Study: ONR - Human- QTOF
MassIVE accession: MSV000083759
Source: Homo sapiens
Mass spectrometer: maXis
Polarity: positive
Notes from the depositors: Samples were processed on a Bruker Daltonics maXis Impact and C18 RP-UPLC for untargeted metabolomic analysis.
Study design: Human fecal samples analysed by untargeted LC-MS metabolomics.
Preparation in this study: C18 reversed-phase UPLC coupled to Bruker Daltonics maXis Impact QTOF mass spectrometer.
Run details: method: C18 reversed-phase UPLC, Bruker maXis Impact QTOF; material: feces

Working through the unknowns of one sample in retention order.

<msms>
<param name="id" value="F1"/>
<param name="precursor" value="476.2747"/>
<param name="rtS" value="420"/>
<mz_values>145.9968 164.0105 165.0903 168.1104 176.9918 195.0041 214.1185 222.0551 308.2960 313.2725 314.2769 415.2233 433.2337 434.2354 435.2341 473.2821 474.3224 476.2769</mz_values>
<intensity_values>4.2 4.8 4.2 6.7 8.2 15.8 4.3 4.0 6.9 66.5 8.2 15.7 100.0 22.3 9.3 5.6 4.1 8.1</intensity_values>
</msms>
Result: A weak lead: LPE 16:0, C21H44NO7P, [M+Na]+. Estimated probability 0.59.
Annotated peaks: 145.9968: C2H6NNaO3P+ | 165.0903: C10H13O2+ | 176.9918: C3H7NaO5P+ | 313.2725: C19H37O3+ | 433.2337: C19H39NaO7P+ | 476.2769: C21H44NNaO7P+ precursor

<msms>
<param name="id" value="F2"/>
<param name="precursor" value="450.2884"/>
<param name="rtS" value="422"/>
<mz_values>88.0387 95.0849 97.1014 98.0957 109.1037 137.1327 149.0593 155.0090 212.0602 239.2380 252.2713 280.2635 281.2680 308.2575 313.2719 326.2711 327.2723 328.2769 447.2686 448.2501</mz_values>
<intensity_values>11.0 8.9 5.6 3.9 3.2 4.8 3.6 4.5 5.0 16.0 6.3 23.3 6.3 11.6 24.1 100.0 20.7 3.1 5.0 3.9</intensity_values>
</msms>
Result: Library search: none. Formula candidates: C25H41ClN3O2+ 0.09. Small ions: 97.1014 C7H13+, 95.0849 C7H11+, 88.0387 C3H6NO2+.

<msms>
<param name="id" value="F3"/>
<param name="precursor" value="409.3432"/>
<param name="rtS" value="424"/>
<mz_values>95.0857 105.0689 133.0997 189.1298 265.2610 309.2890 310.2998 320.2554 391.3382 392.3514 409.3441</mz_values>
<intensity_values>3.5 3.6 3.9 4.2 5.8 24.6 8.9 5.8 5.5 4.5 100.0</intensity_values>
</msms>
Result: Ion formula probably C24H45N2O3+. This scan alone may not settle the call.

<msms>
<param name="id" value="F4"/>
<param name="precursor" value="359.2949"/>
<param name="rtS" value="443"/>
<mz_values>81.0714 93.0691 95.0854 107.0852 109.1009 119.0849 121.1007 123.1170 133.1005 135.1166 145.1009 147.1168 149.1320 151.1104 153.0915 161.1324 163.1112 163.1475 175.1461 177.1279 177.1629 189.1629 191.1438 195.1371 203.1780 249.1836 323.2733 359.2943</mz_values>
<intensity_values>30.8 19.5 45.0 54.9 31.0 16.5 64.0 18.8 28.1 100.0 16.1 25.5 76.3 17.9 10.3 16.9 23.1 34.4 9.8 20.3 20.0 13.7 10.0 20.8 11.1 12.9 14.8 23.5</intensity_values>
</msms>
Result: [M+H-H2O]+ of C24H40O3; best candidate, uncertain: Lithocholic acid, CC(CCC(=O)O)C1CCC2C3CCC4CC(O)CCC4(C)C3CCC12C. Class: Steroids and steroid derivatives. Estimated probability 0.59.
Annotated peaks: 93.0691: C7H9+ | 95.0854: C7H11+ | 107.0852: C8H11+ | 109.1009: C8H13+ | 119.0849: C9H11+ | 121.1007: C9H13+ | 123.1170: C9H15+ | 133.1005: C10H13+ | 135.1166: C10H15+ | 145.1009: C11H13+ | 147.1168: C11H15+ | 149.1320: C11H17+ | 153.0915: C9H13O2+ | 161.1324: C12H17+ | 163.1112: C11H15O+ | 163.1475: C12H19+ | 177.1279: C12H17O+ | 177.1629: C13H21+ | 189.1629: C14H21+ | 191.1438: C13H19O+ | 195.1371: C12H19O2+ | 323.2733: C24H35+ | 359.2943: C24H39O2+ precursor
Candidates for C24H40O3 [M+H-H2O]+, with the chance of each: Lithocholic acid, CC(CCC(=O)O)C1CCC2C3CCC4CC(O)CCC4(C)C3CCC12C 0.59 | CC(CCC(=O)O)C1CCC2C3CCC4CCCC(O)C4(C)C3CCC12C 0.04 | 7alpha-Hydroxy-5beta-cholan-24-oic Acid, CC(CCC(=O)O)C1CCC2C3C(O)CC4CCCCC4(C)C3CCC12C 0.03 | something else 0.34

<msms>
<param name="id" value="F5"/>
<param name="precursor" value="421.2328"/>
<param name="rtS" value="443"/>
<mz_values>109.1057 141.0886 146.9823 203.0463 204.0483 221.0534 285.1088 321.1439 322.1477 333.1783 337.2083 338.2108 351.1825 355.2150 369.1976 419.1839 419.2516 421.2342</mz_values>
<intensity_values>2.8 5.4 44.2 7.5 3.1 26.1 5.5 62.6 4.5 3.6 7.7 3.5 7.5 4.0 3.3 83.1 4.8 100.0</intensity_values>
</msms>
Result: Ion formula probably C18H39NaO7P+. This scan alone may not settle the call.

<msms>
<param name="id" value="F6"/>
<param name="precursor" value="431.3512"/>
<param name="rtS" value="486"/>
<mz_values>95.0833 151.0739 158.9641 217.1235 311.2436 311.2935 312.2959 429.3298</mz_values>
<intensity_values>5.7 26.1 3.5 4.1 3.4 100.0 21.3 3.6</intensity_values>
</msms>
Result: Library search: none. Formula candidates: C28H47O3+ 0.36.

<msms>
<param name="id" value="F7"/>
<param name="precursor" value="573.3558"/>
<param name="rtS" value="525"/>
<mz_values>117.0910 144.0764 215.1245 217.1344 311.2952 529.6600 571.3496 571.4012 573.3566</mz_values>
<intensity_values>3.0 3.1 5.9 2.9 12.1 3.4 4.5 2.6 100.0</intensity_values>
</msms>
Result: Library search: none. Formula: undetermined. Small ions: 144.0764 C5H10N3O2+, 117.0910 C6H13O2+.

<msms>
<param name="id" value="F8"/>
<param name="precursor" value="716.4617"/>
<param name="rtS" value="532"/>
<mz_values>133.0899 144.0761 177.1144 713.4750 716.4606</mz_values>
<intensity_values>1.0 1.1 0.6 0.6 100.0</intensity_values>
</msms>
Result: Ion formula probably C34H70NO12S+. This scan alone may not settle the call.

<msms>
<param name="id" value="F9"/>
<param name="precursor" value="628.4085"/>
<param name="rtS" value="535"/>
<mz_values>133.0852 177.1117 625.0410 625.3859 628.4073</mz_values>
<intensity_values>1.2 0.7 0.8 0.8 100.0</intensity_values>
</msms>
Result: Tentatively CCCCCCCCC=CCCCCCCCCOCCOCCOCCOCCOCCOC(=O)CS(=O)(=O)O or a related isomer (C30H58O10S, [M+NH4]+). This scan alone may not settle the call. Estimated probability 0.63.
Annotated peaks: 133.0852: C6H13O3+ | 177.1117: C8H17O4+ | 628.4073: C30H62NO10S+ precursor
Candidates for C30H58O10S [M+NH4]+, with the chance of each: CCCCCCCCC=CCCCCCCCCOCCOCCOCCOCCOCCOC(=O)CS(=O)(=O)O 0.63 | something else 0.37

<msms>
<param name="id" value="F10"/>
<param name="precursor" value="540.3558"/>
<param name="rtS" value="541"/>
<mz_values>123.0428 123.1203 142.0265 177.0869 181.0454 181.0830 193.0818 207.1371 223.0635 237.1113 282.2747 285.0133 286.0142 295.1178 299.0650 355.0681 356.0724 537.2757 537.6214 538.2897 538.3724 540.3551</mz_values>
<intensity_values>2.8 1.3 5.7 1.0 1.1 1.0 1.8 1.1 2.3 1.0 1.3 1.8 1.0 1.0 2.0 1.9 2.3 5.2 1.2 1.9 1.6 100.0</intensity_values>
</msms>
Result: Ion formula probably C26H54NO8S+. This scan alone may not settle the call.

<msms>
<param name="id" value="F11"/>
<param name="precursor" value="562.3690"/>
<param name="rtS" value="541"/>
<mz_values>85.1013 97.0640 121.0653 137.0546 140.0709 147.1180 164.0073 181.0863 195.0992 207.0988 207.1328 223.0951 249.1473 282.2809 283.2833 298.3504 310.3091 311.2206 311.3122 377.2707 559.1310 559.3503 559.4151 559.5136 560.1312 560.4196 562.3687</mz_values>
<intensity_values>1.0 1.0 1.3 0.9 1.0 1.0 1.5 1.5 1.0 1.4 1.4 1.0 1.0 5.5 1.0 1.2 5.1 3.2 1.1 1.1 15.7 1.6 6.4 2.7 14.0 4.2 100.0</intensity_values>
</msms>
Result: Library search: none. Formula: undetermined. Small ions: 140.0709 C7H10NO2+, 85.1013 C6H13+.

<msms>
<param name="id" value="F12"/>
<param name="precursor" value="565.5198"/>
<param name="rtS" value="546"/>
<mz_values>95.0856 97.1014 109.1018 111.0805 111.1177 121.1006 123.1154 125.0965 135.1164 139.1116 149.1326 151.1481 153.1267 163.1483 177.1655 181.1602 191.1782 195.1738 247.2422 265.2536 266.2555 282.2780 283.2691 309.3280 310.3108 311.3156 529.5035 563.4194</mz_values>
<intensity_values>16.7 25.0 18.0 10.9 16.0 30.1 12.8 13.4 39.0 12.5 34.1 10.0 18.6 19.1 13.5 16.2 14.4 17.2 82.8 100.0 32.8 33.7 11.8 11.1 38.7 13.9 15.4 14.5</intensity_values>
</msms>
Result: Ion formula C36H69O4+; adduct and structure open. Class: Fatty Acyls. Estimated probability 1.00.
Annotated peaks: 95.0856: C7H11+ | 97.1014: C7H13+ | 109.1018: C8H13+ | 111.0805: C7H11O+ | 121.1006: C9H13+ | 125.0965: C8H13O+ | 135.1164: C10H15+ | 139.1116: C9H15O+ | 149.1326: C11H17+ | 151.1481: C11H19+ | 153.1267: C10H17O+ | 163.1483: C12H19+ | 195.1738: C13H23O+ | 247.2422: C18H31+

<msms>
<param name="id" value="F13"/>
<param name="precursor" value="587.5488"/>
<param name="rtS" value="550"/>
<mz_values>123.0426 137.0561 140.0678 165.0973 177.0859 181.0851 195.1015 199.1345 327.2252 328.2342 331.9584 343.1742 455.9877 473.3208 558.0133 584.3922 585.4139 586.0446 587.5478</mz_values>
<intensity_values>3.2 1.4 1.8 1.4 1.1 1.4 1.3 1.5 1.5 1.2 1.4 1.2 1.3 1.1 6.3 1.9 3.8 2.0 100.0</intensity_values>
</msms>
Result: Ion formula probably C36H72N2NaO2+. Another ion of the same compound would help confirm this.

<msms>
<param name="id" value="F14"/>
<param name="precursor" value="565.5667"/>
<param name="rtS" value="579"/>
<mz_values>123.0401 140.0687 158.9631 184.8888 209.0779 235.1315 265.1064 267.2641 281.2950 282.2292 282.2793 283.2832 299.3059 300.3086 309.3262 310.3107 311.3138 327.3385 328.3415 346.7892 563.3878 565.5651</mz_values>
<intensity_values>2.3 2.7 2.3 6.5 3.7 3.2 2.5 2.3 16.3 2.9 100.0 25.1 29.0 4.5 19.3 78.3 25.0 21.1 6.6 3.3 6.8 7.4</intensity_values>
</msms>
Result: [M+H]+ of C36H72N2O2; probably N-[2-(hexadecanoylamino)ethyl]octadecanamide, CCCCCCCCCCCCCCCCCC(=O)NCCNC(=O)CCCCCCCCCCCCCCC or a near isomer. Class: Fatty Acyls. This scan alone may not settle the call. Estimated probability 0.74.
Annotated peaks: 281.2950: C18H37N2+ | 282.2793: C18H36NO+ | 299.3059: C18H39N2O+ | 309.3262: C20H41N2+ | 310.3107: C20H40NO+ | 565.5651: C36H73N2O2+ precursor
Candidates for C36H72N2O2 [M+H]+, with the chance of each: N-[2-(hexadecanoylamino)ethyl]octadecanamide, CCCCCCCCCCCCCCCCCC(=O)NCCNC(=O)CCCCCCCCCCCCCCC 0.74 | something else 0.26

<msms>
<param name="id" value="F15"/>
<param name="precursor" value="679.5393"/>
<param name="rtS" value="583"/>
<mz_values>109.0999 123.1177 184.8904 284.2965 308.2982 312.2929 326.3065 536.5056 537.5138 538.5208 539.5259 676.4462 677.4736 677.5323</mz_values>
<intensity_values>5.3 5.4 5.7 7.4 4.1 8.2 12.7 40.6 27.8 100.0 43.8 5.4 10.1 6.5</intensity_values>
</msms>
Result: Ion formula C36H76N2O7P+; adduct and structure open.

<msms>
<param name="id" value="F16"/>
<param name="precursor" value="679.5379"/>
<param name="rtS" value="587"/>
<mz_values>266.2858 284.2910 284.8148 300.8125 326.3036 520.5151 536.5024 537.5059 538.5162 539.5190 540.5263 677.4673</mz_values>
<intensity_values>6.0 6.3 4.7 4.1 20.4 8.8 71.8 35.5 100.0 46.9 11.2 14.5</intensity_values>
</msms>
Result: Ion formula C36H76N2O7P+; adduct and structure open.

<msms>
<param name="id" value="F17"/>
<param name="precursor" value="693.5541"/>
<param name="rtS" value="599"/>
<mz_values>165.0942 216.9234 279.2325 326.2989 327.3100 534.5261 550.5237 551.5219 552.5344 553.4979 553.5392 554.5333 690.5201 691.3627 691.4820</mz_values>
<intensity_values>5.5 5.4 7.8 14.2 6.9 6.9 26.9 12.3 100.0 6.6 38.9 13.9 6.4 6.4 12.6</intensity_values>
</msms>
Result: Likely the lipid PE-Cer 35:0;O3 (C37H77N2O7P, [M+H]+). This scan alone may not settle the call. Estimated probability 0.85.
Annotated peaks: 279.2325: C18H31O2+ | 552.5344: C35H70NO3+

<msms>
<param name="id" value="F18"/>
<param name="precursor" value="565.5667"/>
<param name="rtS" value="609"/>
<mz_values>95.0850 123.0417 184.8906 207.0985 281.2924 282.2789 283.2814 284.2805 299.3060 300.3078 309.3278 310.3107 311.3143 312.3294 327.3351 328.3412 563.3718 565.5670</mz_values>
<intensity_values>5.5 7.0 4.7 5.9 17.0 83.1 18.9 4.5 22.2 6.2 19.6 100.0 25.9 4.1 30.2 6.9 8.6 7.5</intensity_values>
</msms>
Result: Ion formula probably C36H73N2O2+. This spectrum alone may not be enough to confirm it. Estimated probability 0.83.
Annotated peaks: 95.0850: C7H11+ | 282.2789: C18H36NO+ | 299.3060: C18H39N2O+ | 310.3107: C20H40NO+ | 565.5670: C36H73N2O2+ precursor
Candidates for C36H72N2O2 [M+H]+, with the chance of each: N-[2-(hexadecanoylamino)ethyl]octadecanamide, CCCCCCCCCCCCCCCCCC(=O)NCCNC(=O)CCCCCCCCCCCCCCC 0.11 | CCCCCCCCCCCCCCCC(=O)NCCN(CC)C(=O)CCCCCCCCCCCCCCC (in silico) 0.05 | something else 0.84

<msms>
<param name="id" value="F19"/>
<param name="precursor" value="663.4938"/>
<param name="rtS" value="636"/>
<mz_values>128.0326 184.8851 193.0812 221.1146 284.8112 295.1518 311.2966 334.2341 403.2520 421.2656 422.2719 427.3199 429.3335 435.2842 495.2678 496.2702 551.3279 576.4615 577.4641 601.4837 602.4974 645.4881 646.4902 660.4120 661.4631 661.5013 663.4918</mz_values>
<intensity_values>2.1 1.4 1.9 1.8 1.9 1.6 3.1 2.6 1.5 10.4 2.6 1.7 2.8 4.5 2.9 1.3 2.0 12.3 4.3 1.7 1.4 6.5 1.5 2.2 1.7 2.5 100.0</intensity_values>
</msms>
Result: Ion formula probably C36H68N2NaO7+. This scan alone may not settle the call.
